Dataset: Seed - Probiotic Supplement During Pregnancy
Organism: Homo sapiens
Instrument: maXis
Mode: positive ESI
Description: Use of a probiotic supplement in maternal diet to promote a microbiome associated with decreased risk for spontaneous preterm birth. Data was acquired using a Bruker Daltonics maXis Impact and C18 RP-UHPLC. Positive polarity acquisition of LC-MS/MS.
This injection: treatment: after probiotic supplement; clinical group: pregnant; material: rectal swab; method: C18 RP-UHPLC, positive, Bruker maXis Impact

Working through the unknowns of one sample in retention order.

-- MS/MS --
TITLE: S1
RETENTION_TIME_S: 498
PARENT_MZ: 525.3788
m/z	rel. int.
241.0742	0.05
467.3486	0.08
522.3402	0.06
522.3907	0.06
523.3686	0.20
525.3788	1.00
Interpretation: Best ion formula, uncertain: C28H54NaO7+. This scan alone may not settle the call.

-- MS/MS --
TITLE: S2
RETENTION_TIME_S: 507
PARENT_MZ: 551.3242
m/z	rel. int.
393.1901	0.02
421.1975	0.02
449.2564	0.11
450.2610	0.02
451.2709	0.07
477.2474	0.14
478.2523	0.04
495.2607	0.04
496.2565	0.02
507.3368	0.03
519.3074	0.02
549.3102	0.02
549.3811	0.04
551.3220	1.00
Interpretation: Precursor loses CO2 to 507.3368, C4H8 to 495.2607.

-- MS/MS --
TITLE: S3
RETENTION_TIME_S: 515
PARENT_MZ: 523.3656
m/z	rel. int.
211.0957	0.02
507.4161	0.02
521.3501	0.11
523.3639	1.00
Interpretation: Best ion formula, uncertain: C28H52NaO7+. This scan alone may not settle the call.

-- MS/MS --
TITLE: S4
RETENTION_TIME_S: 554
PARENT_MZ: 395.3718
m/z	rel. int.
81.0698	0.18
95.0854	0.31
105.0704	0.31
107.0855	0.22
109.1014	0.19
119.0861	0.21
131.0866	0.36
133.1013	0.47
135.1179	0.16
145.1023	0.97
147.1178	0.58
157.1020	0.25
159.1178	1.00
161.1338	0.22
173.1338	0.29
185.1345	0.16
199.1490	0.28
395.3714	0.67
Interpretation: Best ion formula, uncertain: C29H47+. Likely class: Steroids and steroid derivatives. This scan alone may not settle the call. Confidence 0.86.
Annotated peaks: m/z 395.3714 C29H47+ precursor; m/z 199.1490 C15H19+; m/z 185.1345 C14H17+; m/z 173.1338 C13H17+; m/z 161.1338 C12H17+; m/z 159.1178 C12H15+; m/z 157.1020 C12H13+; m/z 147.1178 C11H15+; m/z 145.1023 C11H13+; m/z 135.1179 C10H15+; m/z 133.1013 C10H13+; m/z 131.0866 C10H11+; m/z 119.0861 C9H11+; m/z 109.1014 C8H13+; m/z 107.0855 C8H11+; m/z 105.0704 C8H9+; m/z 95.0854 C7H11+; m/z 81.0698 C6H9+
Chance of each structure: Ikshusterol, CCC(CCC(C)C1CCC2C3C(O)C=C4CC(O)CCC4(C)C3CCC12C)C(C)C as [M+H-2H2O]+, p=15%; Stigmast-4-ene-3,6-diol, CCC(CCC(C)C1CCC2C3CC(O)C4=CC(O)CCC4(C)C3CCC12C)C(C)C as [M+H-2H2O]+, p=4%; CCC(CCC(C)C1CCC2C3C=CC4=CC=CCC4(C)C3CCC12C)C(C)C as [M+H]+, p=3%; none of these, p=78%

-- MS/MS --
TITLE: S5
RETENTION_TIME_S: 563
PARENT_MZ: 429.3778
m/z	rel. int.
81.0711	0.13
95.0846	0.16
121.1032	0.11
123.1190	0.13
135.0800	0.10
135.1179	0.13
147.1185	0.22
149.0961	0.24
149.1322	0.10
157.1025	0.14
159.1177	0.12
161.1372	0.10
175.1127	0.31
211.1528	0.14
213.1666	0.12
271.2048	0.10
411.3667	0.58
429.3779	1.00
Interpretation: Ion C29H49O2+, likely [M+H]+ of C29H48O2; structure open. This scan alone may not settle the call. Confidence 0.74.
Annotated peaks: m/z 429.3779 C29H49O2+ precursor; m/z 411.3667 C29H47O+; m/z 271.2048 C19H27O+; m/z 213.1666 C16H21+; m/z 175.1127 C12H15O+; m/z 159.1177 C12H15+; m/z 157.1025 C12H13+; m/z 149.1322 C11H17+; m/z 149.0961 C10H13O+; m/z 147.1185 C11H15+; m/z 135.1179 C10H15+; m/z 135.0800 C9H11O+; m/z 121.1032 C9H13+; m/z 95.0846 C7H11+; m/z 81.0711 C6H9+
Chance of each structure for C29H48O2 [M+H]+: CCC(CCC(C)C1CCC2C3C(=O)C=C4CC(O)CCC4(C)C3CCC12C)C(C)C, p=25%; 6alpha-hydroxystigmast-4-en-3-one, CCC(CCC(C)C1CCC2C3CC(O)C4=CC(=O)CCC4(C)C3CCC12C)C(C)C, p=14%; CCC(CCC(C)C1CCC2C3C(C=O)=C4CC(O)CCC4(C)C3CCC12C)C(C)C, p=8%; none of these, p=53%

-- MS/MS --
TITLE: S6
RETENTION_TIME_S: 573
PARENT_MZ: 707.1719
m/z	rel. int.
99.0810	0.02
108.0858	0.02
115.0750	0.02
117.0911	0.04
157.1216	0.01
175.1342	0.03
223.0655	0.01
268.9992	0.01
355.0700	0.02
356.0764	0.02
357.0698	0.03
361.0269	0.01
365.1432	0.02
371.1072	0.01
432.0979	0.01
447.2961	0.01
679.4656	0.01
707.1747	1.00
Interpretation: Reads as siloxane background ion. This scan alone may not settle the call. Confidence 0.91.

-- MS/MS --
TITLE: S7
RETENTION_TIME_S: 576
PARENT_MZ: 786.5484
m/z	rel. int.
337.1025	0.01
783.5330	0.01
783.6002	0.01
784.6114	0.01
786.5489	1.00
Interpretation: Best ion formula, uncertain: C44H78NNaO7P+. Another ion of the same compound would help confirm this.

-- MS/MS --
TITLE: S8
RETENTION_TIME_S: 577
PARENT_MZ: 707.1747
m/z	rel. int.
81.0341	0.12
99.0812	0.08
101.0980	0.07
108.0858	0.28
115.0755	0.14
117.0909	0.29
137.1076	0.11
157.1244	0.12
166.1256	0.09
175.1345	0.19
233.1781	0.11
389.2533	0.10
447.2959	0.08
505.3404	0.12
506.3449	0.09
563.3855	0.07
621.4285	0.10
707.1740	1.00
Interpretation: Reads as siloxane background ion. This scan alone may not settle the call. Confidence 0.89.
